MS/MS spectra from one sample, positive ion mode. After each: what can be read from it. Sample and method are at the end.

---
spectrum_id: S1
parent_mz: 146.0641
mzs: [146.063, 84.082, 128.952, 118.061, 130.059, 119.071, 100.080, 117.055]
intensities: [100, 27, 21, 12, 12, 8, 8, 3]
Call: Small ions: 84.082 C5H10N+. Possible markers: 84.082 (lysine or pipecolate immonium). Eluted at 60 s.

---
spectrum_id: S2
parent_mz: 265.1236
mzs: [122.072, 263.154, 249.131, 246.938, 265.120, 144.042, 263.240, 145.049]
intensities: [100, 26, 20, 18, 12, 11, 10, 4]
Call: Ranked ion formulas (unconfirmed): C18H17O2+ (score 0.69, explains 45%). Eluted at 106 s.

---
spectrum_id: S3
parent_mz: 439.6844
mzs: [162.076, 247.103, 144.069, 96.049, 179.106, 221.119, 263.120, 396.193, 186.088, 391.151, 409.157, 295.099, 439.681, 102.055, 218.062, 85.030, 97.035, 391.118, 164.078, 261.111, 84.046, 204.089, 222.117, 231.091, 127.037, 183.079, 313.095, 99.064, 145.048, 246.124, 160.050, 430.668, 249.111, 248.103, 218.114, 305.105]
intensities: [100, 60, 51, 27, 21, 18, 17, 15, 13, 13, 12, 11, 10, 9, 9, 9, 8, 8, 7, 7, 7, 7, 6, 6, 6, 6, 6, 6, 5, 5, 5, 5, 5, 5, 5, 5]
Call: Small ions: 102.055 C4H8NO2+, 85.030 C4H5O2+, 84.046 C4H6NO+. Eluted at 116 s.

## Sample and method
Organism: Homo sapiens
Acquired on: maXis
Preparation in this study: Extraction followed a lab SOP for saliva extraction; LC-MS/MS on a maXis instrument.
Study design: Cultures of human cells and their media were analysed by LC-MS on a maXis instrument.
Method: maXis
Material: cell culture
Title: Human cell cultures
Keywords: cell cultures, media
Accession: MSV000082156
